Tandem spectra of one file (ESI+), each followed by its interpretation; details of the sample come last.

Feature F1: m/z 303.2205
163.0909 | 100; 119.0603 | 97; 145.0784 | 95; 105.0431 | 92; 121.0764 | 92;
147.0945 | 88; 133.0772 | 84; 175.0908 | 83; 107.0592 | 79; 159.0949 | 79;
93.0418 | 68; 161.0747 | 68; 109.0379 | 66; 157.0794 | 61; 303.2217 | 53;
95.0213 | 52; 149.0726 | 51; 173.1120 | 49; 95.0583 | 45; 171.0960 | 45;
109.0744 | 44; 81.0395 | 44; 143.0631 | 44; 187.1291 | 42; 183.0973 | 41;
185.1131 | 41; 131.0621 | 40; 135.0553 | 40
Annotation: No confident match or formula. Eluted at 1.7 min.

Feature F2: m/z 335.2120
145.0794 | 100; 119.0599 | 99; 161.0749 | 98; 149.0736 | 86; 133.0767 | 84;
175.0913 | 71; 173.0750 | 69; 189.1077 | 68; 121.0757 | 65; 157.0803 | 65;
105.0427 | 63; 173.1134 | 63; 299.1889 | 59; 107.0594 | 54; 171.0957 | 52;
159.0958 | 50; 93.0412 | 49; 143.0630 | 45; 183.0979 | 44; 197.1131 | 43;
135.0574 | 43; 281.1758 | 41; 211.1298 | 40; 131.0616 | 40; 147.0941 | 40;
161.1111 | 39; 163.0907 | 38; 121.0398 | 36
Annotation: Small ions: 119.0599 C7H7N2+. Eluted at 1.6 min.

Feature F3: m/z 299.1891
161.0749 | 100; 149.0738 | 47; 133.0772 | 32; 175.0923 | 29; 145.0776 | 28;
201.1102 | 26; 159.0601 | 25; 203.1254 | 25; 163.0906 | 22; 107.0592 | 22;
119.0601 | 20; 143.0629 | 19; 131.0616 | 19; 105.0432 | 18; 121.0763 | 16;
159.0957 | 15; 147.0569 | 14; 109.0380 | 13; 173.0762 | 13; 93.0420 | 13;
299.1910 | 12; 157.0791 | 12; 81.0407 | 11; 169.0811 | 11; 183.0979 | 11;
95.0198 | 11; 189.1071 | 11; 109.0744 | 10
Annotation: Unknown. Eluted at 1.5 min.

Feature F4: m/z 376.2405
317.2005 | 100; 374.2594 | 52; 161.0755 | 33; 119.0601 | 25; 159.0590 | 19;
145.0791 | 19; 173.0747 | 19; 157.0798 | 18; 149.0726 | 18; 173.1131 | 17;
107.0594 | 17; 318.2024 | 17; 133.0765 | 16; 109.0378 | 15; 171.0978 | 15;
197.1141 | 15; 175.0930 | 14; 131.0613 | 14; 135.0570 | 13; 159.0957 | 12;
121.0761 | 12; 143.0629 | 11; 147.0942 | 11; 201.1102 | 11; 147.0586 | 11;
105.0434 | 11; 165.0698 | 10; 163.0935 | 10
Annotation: Small ions: 119.0601 C7H7N2+. Eluted at 1.7 min.

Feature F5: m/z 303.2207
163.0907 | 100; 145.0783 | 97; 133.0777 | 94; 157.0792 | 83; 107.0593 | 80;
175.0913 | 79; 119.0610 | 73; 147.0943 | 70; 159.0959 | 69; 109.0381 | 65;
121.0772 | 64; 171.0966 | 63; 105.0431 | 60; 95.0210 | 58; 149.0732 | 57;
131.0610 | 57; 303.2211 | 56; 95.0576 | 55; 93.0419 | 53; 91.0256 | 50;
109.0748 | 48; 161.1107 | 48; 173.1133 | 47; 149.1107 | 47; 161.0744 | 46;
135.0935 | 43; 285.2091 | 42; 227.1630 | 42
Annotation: Precursor loses H2O to 285.2091. Eluted at 1.8 min.

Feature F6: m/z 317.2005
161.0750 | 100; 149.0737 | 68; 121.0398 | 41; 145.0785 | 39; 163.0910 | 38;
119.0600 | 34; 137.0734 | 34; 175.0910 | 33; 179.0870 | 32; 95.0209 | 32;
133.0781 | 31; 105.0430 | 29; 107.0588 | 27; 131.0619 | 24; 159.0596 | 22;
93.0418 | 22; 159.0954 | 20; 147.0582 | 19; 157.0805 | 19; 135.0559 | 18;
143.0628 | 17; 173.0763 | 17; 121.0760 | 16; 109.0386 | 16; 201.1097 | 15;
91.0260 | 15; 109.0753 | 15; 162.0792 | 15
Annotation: Small ions: 119.0600 C7H7N2+. Eluted at 1.5 min.

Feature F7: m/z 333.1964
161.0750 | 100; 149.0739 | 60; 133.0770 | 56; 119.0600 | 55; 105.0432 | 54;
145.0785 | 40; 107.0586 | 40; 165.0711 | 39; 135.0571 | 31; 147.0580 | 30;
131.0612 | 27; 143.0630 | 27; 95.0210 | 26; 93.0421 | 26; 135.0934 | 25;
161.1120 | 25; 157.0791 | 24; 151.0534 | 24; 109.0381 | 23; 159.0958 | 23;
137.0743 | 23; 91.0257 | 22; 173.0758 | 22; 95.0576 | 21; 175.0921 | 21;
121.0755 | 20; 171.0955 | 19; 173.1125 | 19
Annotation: Small ions: 119.0600 C7H7N2+. Eluted at 1.7 min.

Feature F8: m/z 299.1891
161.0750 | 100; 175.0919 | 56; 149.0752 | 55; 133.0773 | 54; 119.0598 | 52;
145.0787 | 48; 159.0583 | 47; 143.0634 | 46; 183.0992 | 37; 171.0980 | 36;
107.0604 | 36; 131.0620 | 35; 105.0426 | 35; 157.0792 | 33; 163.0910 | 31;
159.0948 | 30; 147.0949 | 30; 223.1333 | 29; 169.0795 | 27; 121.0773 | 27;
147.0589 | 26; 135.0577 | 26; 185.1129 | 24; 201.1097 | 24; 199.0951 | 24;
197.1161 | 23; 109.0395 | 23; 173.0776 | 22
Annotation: Small ions: 109.0395 C5H5N2O+, 107.0604 C6H7N2+. Eluted at 1.6 min.

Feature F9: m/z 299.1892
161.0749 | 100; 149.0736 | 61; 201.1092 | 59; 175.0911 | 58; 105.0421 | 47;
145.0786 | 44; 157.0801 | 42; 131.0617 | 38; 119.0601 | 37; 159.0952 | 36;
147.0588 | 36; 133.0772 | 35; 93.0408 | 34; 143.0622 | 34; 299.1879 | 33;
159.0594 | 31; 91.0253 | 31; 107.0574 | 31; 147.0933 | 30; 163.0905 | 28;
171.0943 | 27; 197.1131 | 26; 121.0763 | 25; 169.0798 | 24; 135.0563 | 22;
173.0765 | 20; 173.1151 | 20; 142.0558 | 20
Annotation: No annotation. Eluted at 1.6 min.

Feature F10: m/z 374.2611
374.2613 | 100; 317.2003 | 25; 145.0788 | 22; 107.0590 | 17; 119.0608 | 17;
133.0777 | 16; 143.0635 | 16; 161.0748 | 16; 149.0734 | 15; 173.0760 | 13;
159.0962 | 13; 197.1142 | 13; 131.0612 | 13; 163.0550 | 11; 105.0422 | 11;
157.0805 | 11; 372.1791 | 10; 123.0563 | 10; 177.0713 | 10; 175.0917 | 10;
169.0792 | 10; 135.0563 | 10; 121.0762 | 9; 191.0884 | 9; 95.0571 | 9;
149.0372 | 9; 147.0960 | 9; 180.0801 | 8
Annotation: Small ions: 119.0608 C7H7N2+. Eluted at 1.7 min.

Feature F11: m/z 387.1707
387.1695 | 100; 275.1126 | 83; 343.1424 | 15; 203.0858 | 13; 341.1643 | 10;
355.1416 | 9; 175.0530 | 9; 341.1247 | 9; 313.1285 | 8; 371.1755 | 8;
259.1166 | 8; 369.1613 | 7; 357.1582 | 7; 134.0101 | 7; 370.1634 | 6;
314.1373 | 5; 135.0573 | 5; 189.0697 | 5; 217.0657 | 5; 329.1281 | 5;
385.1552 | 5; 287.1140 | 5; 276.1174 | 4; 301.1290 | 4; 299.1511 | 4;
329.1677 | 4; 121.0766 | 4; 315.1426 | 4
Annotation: Best ion formula, uncertain: C24H23N2O3+. This scan alone may not settle the call. Eluted at 1.6 min.

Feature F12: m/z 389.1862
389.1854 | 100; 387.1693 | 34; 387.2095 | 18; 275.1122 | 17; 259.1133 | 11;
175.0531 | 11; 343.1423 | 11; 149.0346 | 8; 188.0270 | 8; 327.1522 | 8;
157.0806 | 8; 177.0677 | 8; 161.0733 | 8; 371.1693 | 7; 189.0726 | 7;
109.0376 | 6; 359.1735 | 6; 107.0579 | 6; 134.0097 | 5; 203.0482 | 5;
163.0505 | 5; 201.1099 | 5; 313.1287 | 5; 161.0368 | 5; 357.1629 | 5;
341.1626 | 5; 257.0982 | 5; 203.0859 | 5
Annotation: Best ion formula, uncertain: C19H26ClN6O+. This scan alone may not settle the call. Eluted at 1.7 min.

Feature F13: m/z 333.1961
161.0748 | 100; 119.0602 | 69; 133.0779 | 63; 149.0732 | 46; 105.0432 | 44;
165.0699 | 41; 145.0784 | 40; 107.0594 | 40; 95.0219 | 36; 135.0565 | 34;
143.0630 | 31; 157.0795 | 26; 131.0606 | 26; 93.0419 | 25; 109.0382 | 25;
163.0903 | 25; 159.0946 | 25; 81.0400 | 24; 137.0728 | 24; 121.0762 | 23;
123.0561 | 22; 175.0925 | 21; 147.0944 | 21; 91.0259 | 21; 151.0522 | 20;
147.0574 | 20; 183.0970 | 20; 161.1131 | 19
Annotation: Small ions: 119.0602 C7H7N2+. Eluted at 1.7 min.

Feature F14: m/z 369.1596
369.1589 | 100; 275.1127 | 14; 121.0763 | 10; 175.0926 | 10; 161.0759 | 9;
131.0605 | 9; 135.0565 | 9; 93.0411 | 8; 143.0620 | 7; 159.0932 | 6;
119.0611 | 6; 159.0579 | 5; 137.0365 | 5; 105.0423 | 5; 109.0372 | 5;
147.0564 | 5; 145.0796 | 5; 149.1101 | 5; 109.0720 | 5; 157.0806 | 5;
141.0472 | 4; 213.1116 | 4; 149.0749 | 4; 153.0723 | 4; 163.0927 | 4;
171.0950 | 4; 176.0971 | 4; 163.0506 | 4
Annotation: Not annotated. Eluted at 1.7 min.

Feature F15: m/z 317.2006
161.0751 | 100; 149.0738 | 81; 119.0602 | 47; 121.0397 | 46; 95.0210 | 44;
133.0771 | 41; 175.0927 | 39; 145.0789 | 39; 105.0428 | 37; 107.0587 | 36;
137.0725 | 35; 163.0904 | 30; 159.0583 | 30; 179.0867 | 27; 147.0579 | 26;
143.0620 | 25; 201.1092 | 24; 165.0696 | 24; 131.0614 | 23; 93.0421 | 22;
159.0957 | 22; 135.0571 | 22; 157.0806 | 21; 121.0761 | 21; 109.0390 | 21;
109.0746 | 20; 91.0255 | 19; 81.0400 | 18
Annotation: Small ions: 119.0602 C7H7N2+, 109.0390 C5H5N2O+. Eluted at 1.5 min.

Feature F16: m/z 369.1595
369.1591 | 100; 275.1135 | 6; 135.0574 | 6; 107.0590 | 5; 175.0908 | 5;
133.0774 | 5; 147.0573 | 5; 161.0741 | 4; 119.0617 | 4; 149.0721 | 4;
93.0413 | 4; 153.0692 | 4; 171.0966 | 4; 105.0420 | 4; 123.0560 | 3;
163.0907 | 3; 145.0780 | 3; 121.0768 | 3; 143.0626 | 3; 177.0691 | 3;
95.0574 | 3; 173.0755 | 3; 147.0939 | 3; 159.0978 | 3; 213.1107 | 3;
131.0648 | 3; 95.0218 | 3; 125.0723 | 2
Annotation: Best ion formula, uncertain: C16H25N4O4S+. Eluted at 1.6 min.

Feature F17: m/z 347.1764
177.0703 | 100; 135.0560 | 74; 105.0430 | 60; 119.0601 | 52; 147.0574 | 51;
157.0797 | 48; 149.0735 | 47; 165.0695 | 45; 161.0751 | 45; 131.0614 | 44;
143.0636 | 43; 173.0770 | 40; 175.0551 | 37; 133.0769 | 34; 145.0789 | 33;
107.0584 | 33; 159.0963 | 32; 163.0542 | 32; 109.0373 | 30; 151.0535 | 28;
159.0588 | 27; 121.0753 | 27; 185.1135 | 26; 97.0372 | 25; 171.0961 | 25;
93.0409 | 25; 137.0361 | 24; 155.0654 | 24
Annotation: Small ions: 119.0601 C7H7N2+. Eluted at 1.5 min.

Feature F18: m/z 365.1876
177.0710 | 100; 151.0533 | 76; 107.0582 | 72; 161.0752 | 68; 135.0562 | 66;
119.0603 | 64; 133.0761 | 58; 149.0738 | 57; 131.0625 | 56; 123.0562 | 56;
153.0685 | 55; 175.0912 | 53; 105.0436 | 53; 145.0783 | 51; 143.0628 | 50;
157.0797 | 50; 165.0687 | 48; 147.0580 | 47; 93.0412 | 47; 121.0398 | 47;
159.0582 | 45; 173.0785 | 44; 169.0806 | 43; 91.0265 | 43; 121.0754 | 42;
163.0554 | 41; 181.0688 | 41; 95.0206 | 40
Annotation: Small ions: 119.0603 C7H7N2+. Eluted at 1.5 min.

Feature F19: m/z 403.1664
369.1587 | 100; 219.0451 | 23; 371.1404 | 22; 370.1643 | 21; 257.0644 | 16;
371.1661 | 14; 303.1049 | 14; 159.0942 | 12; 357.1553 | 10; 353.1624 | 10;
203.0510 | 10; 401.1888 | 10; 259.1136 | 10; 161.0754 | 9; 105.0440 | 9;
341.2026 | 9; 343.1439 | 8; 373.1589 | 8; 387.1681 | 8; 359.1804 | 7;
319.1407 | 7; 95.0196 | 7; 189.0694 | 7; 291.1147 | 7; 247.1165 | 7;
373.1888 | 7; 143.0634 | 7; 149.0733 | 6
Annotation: Precursor loses CH4O to 371.1404. Eluted at 1.7 min.

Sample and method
Source: Sarcophyton glaucum
Mass spectrometer: maXis
Genotype: clade D
Extract: dichloromethane-methanol (1:1)
Method: C18 reverse phase, ESI positive, maXis
Material: soft coral tissue, dried
Latitude and longitude as deposited: 7.21 N, 134.38 E
Dataset: Sarcophyton coral samples from Palau
